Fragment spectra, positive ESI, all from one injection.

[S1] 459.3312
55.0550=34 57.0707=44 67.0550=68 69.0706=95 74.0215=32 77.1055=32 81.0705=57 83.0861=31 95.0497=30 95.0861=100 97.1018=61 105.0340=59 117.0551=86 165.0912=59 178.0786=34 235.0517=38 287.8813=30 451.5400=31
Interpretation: Tentative composition C25H47O7+. This ion alone may not settle the call. Confidence 0.88. RT 13.6 min. Energy setting: 55.

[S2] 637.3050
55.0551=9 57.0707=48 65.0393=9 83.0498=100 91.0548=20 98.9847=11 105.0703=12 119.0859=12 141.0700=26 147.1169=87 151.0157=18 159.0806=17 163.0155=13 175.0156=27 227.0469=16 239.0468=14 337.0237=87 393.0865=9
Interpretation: Tentative composition C33H51O8P2+. Confidence 0.66. RT 13.6 min. Energy setting: 55.
Structure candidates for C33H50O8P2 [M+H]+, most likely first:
CC(C)(C)c1ccc(OP2(=O)OCC3(CO2)COP(=O)(Oc2ccc(C(C)(C)C)cc2C(C)(C)C)OC3)c(C(C)(C)C)c1, p=0.49
not listed, p=0.51

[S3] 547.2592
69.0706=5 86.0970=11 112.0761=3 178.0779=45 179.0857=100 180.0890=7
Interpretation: Tentative composition C35H35N2O4+. Confidence 0.87. RT 13.6 min. Energy setting: 55.

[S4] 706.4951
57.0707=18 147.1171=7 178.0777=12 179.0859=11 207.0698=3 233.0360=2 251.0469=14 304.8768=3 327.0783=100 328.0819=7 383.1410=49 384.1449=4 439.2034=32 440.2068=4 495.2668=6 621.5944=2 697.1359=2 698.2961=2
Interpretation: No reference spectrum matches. No confident formula. Small ions: 147.1171 C11H15+, 57.0707 C4H9+. RT 13.5 min. Energy setting: 55.

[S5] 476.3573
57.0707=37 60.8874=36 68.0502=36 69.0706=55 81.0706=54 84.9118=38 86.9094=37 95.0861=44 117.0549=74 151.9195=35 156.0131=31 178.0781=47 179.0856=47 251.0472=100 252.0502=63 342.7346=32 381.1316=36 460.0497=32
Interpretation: The ion is C25H50NO7+. This scan alone may not settle the call. RT 13.6 min. Energy setting: 55.

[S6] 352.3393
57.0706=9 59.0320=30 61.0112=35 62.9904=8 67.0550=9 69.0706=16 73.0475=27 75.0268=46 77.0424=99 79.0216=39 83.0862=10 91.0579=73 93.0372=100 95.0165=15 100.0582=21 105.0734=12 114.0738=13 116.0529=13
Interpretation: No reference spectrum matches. No confident formula. Small ions: 83.0862 C6H11+, 69.0706 C5H9+, 67.0550 C5H7+, 57.0706 C4H9+. RT 13.4 min. Energy setting: 55.

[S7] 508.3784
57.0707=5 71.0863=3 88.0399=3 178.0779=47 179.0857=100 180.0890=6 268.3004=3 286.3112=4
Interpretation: Tentative composition C33H50NO3+. Confidence 0.78. RT 13.5 min. Energy setting: 55.

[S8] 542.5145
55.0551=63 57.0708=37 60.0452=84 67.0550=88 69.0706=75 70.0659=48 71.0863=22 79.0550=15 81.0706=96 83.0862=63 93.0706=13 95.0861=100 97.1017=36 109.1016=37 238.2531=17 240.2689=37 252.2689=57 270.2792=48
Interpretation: Likely formula C33H67NO4 ([M+H]+, ion C33H68NO4+). Class: Sphingolipids. Confidence 0.89. RT 13.6 min. Energy setting: 55.

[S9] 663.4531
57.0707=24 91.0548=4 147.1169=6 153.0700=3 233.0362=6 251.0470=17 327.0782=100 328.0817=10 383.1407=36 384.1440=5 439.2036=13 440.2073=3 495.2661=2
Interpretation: Likely formula C42H63O4P ([M+H]+, ion C42H64O4P+). RT 13.5 min. Energy setting: 55.

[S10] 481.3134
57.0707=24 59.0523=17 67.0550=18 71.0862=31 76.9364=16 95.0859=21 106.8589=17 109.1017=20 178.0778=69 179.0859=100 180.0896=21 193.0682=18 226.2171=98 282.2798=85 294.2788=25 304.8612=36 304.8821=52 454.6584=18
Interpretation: The ion is C25H46NaO7+. This ion alone may not settle the call. Some main peaks are unassigned, so the spectrum may be mixed. RT 13.6 min. Energy setting: 55.

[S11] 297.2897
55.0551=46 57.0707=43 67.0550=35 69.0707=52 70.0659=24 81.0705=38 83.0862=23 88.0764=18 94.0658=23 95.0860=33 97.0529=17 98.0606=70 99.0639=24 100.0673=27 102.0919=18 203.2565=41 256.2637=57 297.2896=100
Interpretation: Tentative composition C18H37N2O+. This ion alone may not settle the call. Confidence 0.75. RT 13.4 min. Energy setting: 55.

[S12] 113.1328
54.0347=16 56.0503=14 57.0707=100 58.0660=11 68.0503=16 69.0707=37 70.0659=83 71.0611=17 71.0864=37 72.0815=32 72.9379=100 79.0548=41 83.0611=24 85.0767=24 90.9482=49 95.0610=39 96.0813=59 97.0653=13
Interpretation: The ion at 57.0707 would be the monomer if this is a proton-bound dimer. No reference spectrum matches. No confident formula. Neutral losses: C3H6 to 71.0864, C4H8 to 57.0707. Small ions: 71.0864 C5H11+, 69.0707 C5H9+. RT 13.4 min. Energy setting: 55.

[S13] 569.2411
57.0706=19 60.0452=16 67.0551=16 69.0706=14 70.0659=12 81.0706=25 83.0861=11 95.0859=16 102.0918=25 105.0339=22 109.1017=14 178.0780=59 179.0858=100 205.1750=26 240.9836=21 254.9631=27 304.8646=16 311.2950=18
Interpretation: Likely formula C35H34N2O4 ([M+Na]+, ion C35H34N2NaO4+). This ion alone may not settle the call. Confidence 0.81. RT 13.5 min. Energy setting: 55.

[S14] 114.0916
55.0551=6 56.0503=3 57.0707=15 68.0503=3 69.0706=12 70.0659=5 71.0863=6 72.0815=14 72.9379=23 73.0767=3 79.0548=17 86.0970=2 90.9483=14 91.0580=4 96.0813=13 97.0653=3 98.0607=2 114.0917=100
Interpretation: The ion is C6H12NO+. Confidence 1.00. RT 13.5 min. Energy setting: 55.

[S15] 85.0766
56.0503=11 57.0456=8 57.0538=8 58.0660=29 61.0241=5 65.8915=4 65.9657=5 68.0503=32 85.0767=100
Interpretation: Likely formula C4H8N2 ([M+H]+, ion C4H9N2+). Confidence 0.84. RT 13.6 min. Energy setting: 55.

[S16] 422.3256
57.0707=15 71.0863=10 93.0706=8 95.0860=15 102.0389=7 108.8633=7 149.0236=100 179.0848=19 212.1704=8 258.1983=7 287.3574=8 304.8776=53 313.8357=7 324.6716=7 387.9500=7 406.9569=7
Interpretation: The ion is C25H44NO4+. This scan alone may not settle the call. Confidence 0.94. RT 13.5 min. Energy setting: 55.

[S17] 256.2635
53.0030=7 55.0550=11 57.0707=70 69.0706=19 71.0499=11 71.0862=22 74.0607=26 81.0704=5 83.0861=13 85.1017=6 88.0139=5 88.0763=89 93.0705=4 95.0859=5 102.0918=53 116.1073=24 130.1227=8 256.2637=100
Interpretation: [M+H]+ of C16H33NO; probably Palmitamide, CCCCCCCCCCCCCCCC(N)=O or a near isomer. Class: Fatty Acyls. Confidence 0.87. RT 13.5 min. Energy setting: 55.
Structure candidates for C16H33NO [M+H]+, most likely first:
Palmitamide, CCCCCCCCCCCCCCCC(N)=O, p=0.87
not listed, p=0.13

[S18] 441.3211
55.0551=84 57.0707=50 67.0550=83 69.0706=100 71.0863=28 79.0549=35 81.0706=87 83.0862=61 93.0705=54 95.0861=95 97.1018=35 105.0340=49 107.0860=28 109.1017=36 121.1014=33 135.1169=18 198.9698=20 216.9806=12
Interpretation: Likely formula C25H44O6 ([M+H]+, ion C25H45O6+). Confidence 0.83. RT 13.6 min. Energy setting: 55.

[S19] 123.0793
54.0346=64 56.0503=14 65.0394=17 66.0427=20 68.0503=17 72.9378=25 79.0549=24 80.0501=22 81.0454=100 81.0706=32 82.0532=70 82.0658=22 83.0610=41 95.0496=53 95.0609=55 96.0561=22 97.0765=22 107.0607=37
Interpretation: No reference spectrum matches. No confident formula. Small ions: 95.0609 C5H7N2+, 95.0496 C6H7O+, 83.0610 C4H7N2+, 81.0454 C4H5N2+, 54.0346 C3H4N+. RT 13.5 min. Energy setting: 55.

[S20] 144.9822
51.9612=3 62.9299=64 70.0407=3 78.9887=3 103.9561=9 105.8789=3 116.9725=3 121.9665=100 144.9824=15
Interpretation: Reads as inorganic or metal-containing ion. Confidence 0.80. RT 13.5 min. Energy setting: 55.

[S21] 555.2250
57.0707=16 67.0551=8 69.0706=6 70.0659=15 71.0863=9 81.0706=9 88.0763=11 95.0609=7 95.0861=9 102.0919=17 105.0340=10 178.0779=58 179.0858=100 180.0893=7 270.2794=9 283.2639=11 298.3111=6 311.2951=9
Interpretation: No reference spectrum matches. No confident formula. Small ions: 102.0919 C5H12NO+, 95.0861 C7H11+, 88.0763 C4H10NO+, 71.0863 C5H11+, 70.0659 C4H8N+. RT 13.6 min. Energy setting: 55.

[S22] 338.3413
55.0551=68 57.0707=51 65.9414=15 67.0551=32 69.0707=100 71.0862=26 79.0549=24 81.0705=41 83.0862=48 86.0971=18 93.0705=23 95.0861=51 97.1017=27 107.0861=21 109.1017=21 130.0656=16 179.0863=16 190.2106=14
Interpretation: Likely formula C22H43NO ([M+H]+, ion C22H44NO+). Confidence 0.76. RT 13.5 min. Energy setting: 55.

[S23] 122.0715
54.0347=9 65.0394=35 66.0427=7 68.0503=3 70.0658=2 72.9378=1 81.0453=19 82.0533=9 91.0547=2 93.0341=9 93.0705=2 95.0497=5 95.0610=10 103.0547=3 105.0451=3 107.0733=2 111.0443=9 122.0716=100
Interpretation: Tentative composition C6H8N3+. Confidence 0.66. RT 13.5 min. Energy setting: 55.

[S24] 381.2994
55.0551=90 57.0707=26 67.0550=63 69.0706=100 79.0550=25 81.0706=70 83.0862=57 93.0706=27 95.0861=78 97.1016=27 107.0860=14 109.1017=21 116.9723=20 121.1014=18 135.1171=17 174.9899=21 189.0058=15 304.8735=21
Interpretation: Tentative composition C23H41O4+. RT 13.6 min. Energy setting: 55.

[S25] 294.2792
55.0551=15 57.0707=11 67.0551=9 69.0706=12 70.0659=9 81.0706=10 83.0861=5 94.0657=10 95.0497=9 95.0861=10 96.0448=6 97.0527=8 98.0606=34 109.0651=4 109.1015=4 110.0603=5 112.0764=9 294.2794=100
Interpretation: Likely formula C19H35NO ([M+H]+, ion C19H36NO+). Confidence 0.85. RT 13.5 min. Energy setting: 55.

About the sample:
Source: Bacteroides fragilis
Instrument: Thermo Q-Exactive HF
Strain: ATCC 25285
Time: 24 h
Treatment: 13C-labelled inulin tracer
Method: Fmoc-derivatization-LC-HRMS
Material: microbial cells
Study: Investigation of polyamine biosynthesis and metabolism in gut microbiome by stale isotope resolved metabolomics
